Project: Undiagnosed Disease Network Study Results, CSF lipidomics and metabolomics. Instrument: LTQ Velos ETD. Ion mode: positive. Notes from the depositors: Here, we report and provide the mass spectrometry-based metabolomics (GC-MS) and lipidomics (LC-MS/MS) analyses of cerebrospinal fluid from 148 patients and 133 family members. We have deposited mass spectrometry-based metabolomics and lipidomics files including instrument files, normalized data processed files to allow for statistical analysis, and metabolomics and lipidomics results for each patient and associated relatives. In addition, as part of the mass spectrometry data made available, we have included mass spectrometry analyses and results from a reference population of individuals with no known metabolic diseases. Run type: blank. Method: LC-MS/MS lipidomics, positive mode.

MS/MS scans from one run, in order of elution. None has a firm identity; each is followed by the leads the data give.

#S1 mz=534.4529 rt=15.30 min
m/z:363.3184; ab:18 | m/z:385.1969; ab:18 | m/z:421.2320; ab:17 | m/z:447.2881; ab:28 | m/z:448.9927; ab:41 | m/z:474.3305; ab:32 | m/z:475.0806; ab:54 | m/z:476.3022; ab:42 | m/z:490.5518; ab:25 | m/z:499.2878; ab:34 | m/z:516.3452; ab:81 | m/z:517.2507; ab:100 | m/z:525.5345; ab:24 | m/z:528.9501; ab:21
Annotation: Tentative composition C33H60NO4+. A better scan would help confirm this. Some main peaks are unassigned, so the spectrum may be mixed.

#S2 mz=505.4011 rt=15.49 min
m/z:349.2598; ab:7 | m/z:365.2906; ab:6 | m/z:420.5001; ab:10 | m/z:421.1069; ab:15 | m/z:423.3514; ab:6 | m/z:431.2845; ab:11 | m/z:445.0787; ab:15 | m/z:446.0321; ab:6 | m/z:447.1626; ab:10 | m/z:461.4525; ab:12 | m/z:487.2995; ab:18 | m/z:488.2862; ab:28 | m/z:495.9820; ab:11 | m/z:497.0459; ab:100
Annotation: Tentative composition C30H53N2O4+. A better scan would help confirm this. Some main peaks are unassigned, so the spectrum may be mixed.

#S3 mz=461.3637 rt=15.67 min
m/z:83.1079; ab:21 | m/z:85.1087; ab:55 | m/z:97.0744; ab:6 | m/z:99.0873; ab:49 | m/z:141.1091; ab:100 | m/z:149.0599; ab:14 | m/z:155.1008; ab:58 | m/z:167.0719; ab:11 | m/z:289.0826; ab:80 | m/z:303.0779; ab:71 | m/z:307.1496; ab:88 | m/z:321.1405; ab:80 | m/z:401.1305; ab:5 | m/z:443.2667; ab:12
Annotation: Composition C29H49O4+; not identified further. A better scan would help confirm this. Some main peaks are unassigned, so the spectrum may be mixed.

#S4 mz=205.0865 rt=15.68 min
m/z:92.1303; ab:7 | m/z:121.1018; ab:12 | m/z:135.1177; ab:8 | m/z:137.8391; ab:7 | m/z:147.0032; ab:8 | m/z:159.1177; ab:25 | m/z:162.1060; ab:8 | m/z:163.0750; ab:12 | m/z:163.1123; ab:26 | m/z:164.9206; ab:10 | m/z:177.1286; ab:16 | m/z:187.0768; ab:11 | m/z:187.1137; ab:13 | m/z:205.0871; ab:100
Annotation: Tentative composition C12H13O3+. A better scan would help confirm this.

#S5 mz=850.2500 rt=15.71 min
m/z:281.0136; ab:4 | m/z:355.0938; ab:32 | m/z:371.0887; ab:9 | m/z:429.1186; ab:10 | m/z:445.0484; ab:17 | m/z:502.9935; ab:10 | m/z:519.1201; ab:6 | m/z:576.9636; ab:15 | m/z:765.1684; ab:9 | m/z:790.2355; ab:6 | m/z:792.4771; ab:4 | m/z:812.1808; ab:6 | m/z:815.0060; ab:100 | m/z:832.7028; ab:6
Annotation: Reads as siloxane background ion. A better scan would help confirm this.

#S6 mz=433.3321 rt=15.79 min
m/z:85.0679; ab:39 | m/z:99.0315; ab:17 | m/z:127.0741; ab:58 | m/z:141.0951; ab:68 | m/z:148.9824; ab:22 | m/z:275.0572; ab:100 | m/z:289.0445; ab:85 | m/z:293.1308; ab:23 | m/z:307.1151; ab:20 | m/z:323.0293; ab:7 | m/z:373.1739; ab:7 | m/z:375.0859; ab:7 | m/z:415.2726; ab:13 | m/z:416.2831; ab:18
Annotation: Tentative composition C27H45O4+. A better scan would help confirm this. Some main peaks are unassigned, so the spectrum may be mixed.

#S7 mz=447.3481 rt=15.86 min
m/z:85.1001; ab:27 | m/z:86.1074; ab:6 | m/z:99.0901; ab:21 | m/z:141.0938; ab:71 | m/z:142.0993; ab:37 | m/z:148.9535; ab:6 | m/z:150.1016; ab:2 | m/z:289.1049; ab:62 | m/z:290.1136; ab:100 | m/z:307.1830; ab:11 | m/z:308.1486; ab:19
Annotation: Tentative composition C28H47O4+. Some main peaks are unassigned, so the spectrum may be mixed.

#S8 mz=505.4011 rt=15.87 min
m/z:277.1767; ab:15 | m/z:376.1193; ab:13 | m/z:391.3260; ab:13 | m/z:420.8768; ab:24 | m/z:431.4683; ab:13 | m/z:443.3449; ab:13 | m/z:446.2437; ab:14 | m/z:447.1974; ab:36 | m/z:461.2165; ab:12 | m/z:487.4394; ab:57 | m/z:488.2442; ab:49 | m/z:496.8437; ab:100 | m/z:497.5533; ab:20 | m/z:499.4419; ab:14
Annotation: Tentative composition C30H53N2O4+. A better scan would help confirm this. Some main peaks are unassigned, so the spectrum may be mixed.

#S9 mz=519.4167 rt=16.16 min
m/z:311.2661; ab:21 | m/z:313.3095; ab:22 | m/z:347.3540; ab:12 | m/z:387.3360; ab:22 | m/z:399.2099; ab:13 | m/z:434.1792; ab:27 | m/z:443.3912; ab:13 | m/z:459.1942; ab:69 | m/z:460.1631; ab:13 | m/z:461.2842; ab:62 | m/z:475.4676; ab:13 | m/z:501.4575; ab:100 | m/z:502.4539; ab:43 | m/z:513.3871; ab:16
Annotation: Tentative composition C31H55N2O4+. A better scan would help confirm this.

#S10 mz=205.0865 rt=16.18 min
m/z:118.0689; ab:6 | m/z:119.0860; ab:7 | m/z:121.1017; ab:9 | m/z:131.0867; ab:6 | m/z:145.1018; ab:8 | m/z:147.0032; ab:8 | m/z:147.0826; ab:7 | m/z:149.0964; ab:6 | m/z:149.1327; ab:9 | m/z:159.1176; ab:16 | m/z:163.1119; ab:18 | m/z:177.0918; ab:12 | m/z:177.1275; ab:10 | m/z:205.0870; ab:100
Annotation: Tentative composition C12H13O3+. A better scan would help confirm this.

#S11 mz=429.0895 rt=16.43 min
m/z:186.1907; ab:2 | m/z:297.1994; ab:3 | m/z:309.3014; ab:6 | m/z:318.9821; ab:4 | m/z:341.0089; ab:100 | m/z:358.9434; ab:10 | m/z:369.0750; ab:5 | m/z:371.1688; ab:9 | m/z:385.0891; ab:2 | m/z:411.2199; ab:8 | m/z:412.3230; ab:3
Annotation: Reads as siloxane background ion. A better scan would help confirm this.

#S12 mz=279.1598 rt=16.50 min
m/z:149.0237; ab:100; ann:C8H5O3+ | m/z:279.1578; ab:9; ann:C16H23O4+ precursor
Annotation: C16H23O4+; most likely C16H22O4 as [M+H]+. No structure assigned. Class: Benzene and substituted derivatives.
Candidates for C16H22O4 [M+H]+, with the chance of each: 0.25 Octyl hydrogen phthalate, CCCCCCCCOC(=O)c1ccccc1C(=O)O; 0.05 Diisobutyl phthalate, CC(C)COC(=O)c1ccccc1C(=O)OCC(C)C; 0.04 Dibutyl phthalate, CCCCOC(=O)c1ccccc1C(=O)OCCCC; 0.66 not listed

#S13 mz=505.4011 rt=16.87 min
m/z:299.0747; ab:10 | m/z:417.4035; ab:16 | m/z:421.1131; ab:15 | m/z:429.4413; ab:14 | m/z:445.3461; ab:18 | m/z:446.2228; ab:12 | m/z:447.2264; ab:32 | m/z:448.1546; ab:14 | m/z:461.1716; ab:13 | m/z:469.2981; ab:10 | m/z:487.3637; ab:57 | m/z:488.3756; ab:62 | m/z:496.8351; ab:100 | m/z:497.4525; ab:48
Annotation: Tentative composition C30H53N2O4+.

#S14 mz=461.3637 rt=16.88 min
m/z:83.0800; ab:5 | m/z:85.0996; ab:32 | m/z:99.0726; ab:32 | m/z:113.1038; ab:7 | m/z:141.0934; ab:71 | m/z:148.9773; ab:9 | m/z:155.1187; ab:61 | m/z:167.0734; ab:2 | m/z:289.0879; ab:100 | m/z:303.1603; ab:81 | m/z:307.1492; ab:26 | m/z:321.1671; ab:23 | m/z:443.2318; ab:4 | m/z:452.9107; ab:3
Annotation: Tentative composition C29H49O4+. A better scan would help confirm this. Some main peaks are unassigned, so the spectrum may be mixed.

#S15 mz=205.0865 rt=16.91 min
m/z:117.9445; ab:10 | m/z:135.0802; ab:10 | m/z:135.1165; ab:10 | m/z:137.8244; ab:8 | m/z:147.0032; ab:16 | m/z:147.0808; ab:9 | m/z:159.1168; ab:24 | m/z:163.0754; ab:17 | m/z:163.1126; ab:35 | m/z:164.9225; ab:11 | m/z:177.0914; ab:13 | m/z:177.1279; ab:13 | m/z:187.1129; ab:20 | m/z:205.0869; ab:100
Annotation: Composition C12H13O3+; not identified further. A better scan would help confirm this.

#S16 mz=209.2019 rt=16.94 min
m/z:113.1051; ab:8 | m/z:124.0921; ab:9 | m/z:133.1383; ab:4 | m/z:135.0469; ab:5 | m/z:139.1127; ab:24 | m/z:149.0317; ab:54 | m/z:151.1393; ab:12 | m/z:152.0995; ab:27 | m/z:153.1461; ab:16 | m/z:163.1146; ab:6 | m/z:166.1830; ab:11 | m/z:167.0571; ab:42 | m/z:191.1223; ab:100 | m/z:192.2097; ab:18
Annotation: Composition C13H25N2+; not identified further. A better scan would help confirm this.

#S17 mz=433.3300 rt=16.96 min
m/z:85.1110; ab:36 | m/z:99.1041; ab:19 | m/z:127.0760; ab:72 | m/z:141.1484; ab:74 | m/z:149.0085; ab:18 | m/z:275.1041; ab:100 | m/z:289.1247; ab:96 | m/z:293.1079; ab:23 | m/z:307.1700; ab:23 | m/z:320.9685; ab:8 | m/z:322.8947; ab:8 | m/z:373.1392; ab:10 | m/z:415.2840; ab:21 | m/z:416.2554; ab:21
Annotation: Tentative composition C27H45O4+. A better scan would help confirm this. Some main peaks are unassigned, so the spectrum may be mixed.

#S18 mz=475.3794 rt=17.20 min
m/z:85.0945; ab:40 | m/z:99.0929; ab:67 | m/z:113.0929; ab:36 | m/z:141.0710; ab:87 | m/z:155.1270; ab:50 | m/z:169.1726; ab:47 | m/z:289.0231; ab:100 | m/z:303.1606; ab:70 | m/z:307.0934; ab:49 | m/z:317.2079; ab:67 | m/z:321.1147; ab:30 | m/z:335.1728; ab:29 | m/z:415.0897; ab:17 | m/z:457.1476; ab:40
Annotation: Tentative composition C30H51O4+. A better scan would help confirm this. Some main peaks are unassigned, so the spectrum may be mixed.

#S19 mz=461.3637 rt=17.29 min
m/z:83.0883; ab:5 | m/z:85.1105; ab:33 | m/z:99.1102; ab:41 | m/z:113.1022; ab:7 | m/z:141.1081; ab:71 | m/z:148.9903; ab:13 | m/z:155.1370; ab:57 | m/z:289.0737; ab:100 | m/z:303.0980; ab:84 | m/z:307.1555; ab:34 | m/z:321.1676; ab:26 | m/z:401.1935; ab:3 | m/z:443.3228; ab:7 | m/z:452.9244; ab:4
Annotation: Composition C29H49O4+; not identified further. A better scan would help confirm this. Some main peaks are unassigned, so the spectrum may be mixed.

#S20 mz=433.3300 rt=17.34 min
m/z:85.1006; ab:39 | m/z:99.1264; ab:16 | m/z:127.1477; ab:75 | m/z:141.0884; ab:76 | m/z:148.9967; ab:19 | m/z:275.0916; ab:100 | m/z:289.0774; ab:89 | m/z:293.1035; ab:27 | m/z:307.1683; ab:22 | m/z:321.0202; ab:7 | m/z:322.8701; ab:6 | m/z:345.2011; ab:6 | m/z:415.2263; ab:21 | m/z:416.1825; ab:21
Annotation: Tentative composition C27H45O4+. A better scan would help confirm this. Some main peaks are unassigned, so the spectrum may be mixed.

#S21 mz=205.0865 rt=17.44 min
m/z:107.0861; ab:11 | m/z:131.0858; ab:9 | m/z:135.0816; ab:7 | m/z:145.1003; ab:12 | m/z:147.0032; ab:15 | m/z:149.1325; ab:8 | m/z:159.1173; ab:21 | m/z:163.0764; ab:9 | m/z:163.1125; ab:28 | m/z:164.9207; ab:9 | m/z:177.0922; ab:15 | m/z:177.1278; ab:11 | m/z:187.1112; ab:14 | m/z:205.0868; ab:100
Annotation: Tentative composition C12H13O3+. A better scan would help confirm this.

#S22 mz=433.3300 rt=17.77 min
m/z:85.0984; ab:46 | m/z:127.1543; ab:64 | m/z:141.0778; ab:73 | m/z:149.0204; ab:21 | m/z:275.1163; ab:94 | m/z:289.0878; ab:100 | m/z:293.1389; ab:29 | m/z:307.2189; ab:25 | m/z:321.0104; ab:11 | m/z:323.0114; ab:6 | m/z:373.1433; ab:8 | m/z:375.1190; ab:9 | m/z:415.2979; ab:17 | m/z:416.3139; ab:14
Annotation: Tentative composition C27H45O4+. A better scan would help confirm this. Some main peaks are unassigned, so the spectrum may be mixed.

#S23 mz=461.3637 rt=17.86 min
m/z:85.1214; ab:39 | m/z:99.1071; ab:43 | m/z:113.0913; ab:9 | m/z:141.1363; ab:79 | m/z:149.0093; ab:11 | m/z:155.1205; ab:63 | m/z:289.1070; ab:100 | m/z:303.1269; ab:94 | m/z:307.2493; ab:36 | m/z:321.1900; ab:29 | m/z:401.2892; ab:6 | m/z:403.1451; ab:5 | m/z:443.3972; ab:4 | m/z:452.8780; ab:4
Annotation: Tentative composition C29H49O4+. A better scan would help confirm this. Some main peaks are unassigned, so the spectrum may be mixed.

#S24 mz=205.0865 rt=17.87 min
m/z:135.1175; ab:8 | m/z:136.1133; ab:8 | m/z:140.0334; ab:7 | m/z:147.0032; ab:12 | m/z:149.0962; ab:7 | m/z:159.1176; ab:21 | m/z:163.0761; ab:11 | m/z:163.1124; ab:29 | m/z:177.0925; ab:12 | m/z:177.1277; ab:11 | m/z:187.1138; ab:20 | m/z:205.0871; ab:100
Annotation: Tentative composition C12H13O3+. A better scan would help confirm this.

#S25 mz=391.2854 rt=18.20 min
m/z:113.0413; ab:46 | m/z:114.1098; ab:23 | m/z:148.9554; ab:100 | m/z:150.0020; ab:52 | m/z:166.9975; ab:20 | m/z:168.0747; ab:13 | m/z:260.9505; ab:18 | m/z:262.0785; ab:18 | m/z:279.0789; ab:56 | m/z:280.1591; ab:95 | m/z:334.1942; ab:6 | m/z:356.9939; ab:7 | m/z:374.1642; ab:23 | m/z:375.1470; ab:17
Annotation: Tentative composition C24H39O4+. A better scan would help confirm this. Some main peaks are unassigned, so the spectrum may be mixed.

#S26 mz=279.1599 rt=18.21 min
m/z:149.0238; ab:100; ann:C8H5O3+ | m/z:279.1565; ab:9; ann:C16H23O4+ precursor
Annotation: C16H23O4+; most likely C16H22O4 as [M+H]+. No structure assigned.
Candidates for C16H22O4 [M+H]+, with the chance of each: 0.26 Dibutyl phthalate, CCCCOC(=O)c1ccccc1C(=O)OCCCC; 0.06 Octyl hydrogen phthalate, CCCCCCCCOC(=O)c1ccccc1C(=O)O; 0.06 Diisobutyl phthalate, CC(C)COC(=O)c1ccccc1C(=O)OCC(C)C; 0.62 not listed

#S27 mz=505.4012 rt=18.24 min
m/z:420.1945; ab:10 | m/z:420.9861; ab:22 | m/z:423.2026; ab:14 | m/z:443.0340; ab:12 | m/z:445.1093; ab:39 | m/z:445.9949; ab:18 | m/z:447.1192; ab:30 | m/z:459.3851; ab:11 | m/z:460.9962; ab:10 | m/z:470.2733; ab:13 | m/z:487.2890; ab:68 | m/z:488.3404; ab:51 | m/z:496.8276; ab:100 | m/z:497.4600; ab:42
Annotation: Tentative composition C30H53N2O4+. A better scan would help confirm this. Some main peaks are unassigned, so the spectrum may be mixed.

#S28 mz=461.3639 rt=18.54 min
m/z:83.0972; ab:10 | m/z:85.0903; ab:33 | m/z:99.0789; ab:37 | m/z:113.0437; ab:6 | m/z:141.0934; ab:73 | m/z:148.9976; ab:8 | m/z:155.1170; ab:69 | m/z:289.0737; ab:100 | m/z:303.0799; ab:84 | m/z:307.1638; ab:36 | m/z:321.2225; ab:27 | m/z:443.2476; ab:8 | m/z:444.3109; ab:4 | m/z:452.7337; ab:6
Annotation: Tentative composition C29H49O4+. A better scan would help confirm this. Some main peaks are unassigned, so the spectrum may be mixed.

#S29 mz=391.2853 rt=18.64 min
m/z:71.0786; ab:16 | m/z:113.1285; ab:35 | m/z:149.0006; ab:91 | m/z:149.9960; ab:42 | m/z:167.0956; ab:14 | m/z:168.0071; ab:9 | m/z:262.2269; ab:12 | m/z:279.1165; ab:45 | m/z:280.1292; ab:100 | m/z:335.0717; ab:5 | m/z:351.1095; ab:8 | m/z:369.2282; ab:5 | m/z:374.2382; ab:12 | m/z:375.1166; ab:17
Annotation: Tentative composition C24H39O4+. Some main peaks are unassigned, so the spectrum may be mixed.
